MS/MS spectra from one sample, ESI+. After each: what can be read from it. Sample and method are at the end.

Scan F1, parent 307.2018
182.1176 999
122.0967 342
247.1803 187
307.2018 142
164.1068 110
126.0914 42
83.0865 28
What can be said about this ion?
Tentative composition C17H27N2O3+. Retention time: 4.5 min.
Peak assignments: 122.0967: C8H12N+ loss of C9H15NO3; 126.0914: C7H12NO+ loss of C10H15NO2; 164.1068: C10H14NO+ loss of C7H13NO2; 182.1176: C10H16NO2+ loss of C7H11NO; 247.1803: C15H23N2O+ loss of C2H4O2; 307.2018: C17H27N2O3+ (precursor)

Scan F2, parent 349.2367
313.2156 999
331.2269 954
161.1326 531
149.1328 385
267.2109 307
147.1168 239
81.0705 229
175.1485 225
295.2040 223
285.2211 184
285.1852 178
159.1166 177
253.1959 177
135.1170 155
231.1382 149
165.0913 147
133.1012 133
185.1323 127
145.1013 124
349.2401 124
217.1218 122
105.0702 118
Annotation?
The ion is C21H33O4+. Retention time: 4.6 min.
Peak assignments: 81.0705: C6H9+; 105.0702: C8H9+; 133.1012: C10H13+; 135.1170: C10H15+; 145.1013: C11H13+; 147.1168: C11H15+; 149.1328: C11H17+; 159.1166: C12H15+ loss of C9H18O4; 161.1326: C12H17+ loss of C9H16O4; 165.0913: C10H13O2+ loss of C11H20O2; 175.1485: C13H19+ loss of C8H14O4; 185.1323: C14H17+ loss of C7H16O4; 217.1218: C14H17O2+ loss of C7H16O2; 231.1382: C15H19O2+ loss of C6H14O2; 253.1959: C19H25+ loss of C2H8O4; 267.2109: C20H27+ loss of CH6O4; 285.1852: C19H25O2+ loss of C2H8O2; 285.2211: C20H29O+ loss of CH2O2 + H2O; 331.2269: C21H31O3+ loss of H2O; 349.2401: C21H33O4+ (precursor)

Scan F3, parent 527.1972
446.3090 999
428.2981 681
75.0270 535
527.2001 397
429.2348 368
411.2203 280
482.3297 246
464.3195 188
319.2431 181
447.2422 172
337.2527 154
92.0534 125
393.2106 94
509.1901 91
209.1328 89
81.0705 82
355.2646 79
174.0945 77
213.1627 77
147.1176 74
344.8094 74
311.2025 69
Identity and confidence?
Losses from the precursor: SO3 to 447.2422. Low-mass fragments fit 81.0705 C6H9+. Formula: undetermined. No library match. Retention time: 5.3 min.

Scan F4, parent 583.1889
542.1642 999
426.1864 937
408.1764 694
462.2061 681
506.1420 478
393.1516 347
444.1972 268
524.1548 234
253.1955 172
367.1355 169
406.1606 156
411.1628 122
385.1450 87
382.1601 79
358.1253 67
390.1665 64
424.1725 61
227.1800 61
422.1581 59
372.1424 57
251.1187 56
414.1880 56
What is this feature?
Tentative formulas, best first: C33H31N2O6S+ (97% of fragment height). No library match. Retention time: 5.3 min.

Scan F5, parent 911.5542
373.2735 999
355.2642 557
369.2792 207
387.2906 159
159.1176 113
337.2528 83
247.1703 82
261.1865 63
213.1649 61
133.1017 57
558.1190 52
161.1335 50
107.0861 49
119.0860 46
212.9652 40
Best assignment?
Low-mass fragments fit 159.1176 C12H15+, 133.1017 C10H13+. Formula: undetermined. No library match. Retention time: 5.4 min.

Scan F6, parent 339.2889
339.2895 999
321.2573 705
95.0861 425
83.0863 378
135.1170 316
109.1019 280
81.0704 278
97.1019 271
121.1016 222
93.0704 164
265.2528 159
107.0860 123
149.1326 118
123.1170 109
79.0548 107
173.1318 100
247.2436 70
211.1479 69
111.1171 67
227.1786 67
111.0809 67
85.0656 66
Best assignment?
The ion is C21H39O3+. Retention time: 6.5 min.
Peak assignments: 79.0548: C6H7+; 81.0704: C6H9+; 83.0863: C6H11+; 85.0656: C5H9O+; 93.0704: C7H9+; 95.0861: C7H11+; 97.1019: C7H13+; 107.0860: C8H11+; 109.1019: C8H13+; 111.0809: C7H11O+; 111.1171: C8H15+; 123.1170: C9H15+; 135.1170: C10H15+; 149.1326: C11H17+ loss of C10H22O3; 265.2528: C18H33O+ loss of C3H6O2; 339.2895: C21H39O3+ (precursor)

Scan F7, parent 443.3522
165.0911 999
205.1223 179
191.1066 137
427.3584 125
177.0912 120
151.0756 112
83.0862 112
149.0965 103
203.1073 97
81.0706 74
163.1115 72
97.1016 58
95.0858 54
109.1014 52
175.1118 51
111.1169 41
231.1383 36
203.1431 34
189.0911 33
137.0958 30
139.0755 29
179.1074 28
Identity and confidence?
C29H47O3+; most likely C29H46O3 as [M+H]+. No structure assigned. Retention time: 7.7 min.
Peak assignments: 81.0706: C6H9+; 83.0862: C6H11+; 95.0858: C7H11+; 97.1016: C7H13+; 109.1014: C8H13+; 111.1169: C8H15+; 149.0965: C10H13O+; 151.0756: C9H11O2+; 163.1115: C11H15O+; 165.0911: C10H13O2+; 175.1118: C12H15O+; 177.0912: C11H13O2+; 191.1066: C12H15O2+; 203.1073: C13H15O2+; 205.1223: C13H17O2+

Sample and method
Sample origin: Mus musculus
Mass spectrometer: Q Exactive
Material: feces
Health: healthy
Treatment: normal diet (control)
Method: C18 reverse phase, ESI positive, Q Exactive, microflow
Time: day 47
Extract: methanol-water (4:1)
Dataset: 09182020 Mouse diet study microflow
